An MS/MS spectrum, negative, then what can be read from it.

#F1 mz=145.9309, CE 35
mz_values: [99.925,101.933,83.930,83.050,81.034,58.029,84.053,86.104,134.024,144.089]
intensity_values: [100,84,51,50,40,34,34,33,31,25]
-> Reads as inorganic or metal-containing ion. This scan alone may not settle the call. Estimated probability 0.78. Observed at 356 s.

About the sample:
Organism or sample type: Homo sapiens
Acquired on: Thermo Orbitrap Fusion Lumos Tribrid
Preparation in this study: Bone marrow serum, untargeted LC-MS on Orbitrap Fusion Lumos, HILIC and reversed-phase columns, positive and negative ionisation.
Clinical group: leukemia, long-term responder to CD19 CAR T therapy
Material: bone marrow serum
Treatment: CD19 CAR T cell therapy
Method: reversed-phase negative
Time: day 28 after CAR T infusion
Data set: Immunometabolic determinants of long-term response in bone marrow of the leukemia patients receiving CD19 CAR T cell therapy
